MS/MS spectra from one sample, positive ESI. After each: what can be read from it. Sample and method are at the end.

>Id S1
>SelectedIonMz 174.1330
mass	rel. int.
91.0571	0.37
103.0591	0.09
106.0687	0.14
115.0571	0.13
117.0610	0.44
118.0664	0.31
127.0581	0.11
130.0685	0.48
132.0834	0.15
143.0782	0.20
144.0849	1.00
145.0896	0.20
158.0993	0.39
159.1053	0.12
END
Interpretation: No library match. Formula: undetermined. Losses from the precursor: C5H8 to 106.0687. Retention 691 s.

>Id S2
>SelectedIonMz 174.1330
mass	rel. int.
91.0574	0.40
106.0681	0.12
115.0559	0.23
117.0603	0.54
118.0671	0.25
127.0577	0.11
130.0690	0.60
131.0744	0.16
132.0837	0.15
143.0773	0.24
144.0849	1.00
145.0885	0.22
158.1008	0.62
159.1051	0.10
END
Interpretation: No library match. Tentative formulas, best first: C9H20NS+ (33% of fragment height). Retention 692 s.

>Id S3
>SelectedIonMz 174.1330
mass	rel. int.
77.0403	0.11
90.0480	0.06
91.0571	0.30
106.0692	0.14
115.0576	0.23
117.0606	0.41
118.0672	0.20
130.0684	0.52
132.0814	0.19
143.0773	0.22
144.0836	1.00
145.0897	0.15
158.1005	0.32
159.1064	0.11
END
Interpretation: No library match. Formula: undetermined. Losses from the precursor: C5H8 to 106.0692. Retention 693 s.

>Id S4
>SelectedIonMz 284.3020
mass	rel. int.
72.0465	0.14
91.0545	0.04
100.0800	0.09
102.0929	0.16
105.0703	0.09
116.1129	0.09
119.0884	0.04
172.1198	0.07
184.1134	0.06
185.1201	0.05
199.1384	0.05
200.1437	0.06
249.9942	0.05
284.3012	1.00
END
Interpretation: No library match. Formula: undetermined. Retention 693 s.

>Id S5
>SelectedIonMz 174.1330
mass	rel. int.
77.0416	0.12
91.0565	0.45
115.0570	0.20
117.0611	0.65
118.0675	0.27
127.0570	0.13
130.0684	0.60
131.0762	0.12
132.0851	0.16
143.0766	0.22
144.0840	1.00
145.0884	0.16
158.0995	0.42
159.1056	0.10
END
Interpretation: Tentative composition C9H20NS+. The call may need more than this one scan. Retention 699 s.

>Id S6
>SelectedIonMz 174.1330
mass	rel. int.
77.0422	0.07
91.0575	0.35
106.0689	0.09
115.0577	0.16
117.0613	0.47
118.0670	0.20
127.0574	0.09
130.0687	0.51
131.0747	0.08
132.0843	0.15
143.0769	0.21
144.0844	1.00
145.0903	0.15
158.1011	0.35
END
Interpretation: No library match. Tentative formulas, best first: C9H20NS+ (70% of fragment height). Losses from the precursor: C3H9N to 115.0577. Retention 700 s.

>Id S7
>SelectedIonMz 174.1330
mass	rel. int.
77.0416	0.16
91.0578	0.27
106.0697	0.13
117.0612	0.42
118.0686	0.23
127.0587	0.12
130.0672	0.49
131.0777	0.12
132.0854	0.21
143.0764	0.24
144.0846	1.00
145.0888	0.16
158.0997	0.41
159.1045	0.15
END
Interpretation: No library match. Formula: undetermined. Losses from the precursor: C3H6 to 132.0854, C5H8 to 106.0697. Retention 703 s.

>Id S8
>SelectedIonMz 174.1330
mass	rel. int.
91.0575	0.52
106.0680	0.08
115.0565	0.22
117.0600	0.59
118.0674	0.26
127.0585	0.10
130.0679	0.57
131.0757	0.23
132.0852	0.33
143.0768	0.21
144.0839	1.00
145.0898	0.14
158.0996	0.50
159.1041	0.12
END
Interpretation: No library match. Formula: undetermined. Losses from the precursor: C3H6 to 132.0852. Retention 703 s.

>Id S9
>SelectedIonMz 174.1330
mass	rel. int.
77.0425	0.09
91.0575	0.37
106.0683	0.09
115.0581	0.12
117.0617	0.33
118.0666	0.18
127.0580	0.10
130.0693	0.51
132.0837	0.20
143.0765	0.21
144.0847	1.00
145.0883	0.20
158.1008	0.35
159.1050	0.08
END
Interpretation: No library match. Tentative formulas, best first: C9H20NS+ (51% of fragment height). If right, neutral C9H19NS, [M+H]+. Under C9H20NS+: assigned ions: 158.1008 C8H16NS+, 144.0847 C7H14NS+, 130.0693 C6H12NS+, 115.0581 C6H11S+, 106.0683 C4H12NS+, 91.0575 C4H11S+, 77.0425 C3H9S+. Losses from the precursor: C3H9N to 115.0581. Retention 704 s.

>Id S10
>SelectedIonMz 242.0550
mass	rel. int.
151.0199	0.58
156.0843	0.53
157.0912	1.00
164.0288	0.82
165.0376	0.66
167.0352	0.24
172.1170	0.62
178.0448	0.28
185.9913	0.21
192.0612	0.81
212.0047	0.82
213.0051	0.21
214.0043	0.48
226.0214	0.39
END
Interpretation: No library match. Formula: undetermined. Losses from the precursor: C4H8 to 185.9913. Retention 704 s.

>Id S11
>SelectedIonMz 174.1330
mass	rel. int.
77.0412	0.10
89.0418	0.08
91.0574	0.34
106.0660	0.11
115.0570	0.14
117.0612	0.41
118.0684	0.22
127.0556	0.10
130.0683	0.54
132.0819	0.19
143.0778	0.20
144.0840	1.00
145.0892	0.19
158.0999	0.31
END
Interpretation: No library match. Formula: undetermined. Retention 705 s.

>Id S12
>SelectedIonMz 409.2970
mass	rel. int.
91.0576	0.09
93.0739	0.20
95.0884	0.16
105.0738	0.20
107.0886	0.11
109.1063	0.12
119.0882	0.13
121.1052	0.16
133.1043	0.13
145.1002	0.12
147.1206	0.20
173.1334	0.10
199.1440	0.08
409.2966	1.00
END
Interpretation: Tentative composition C24H41O5+. A better scan would help confirm this. Much of the strong signal is not assigned to this ion. Retention 706 s.

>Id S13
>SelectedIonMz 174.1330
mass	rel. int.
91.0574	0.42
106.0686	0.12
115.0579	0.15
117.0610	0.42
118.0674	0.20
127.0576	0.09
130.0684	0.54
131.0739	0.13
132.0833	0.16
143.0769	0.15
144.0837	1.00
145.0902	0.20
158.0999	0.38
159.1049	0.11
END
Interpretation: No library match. Formula: undetermined. Losses from the precursor: C3H9N to 115.0579, C5H8 to 106.0686. Retention 707 s.

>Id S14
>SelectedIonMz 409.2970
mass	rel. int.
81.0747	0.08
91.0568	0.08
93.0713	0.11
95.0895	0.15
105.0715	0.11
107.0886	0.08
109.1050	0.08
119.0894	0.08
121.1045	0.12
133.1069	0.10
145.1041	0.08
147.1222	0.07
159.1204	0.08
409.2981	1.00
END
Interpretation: Tentative composition C24H41O5+. A better scan would help confirm this. Retention 708 s.

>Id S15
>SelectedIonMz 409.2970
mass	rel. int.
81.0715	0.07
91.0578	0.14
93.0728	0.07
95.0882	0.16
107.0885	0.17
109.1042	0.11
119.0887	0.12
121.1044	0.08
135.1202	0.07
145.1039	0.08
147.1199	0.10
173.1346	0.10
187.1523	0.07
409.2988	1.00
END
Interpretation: Tentative composition C24H41O5+. A better scan would help confirm this. Retention 709 s.

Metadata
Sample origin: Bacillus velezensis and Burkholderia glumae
Mass spectrometer: Xevo G2 Q-Tof
Preparation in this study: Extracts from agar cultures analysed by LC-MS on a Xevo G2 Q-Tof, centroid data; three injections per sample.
Sample metadata: setting: co-culture zone, pathogen side; treatment: co-culture with B. glumae
Project: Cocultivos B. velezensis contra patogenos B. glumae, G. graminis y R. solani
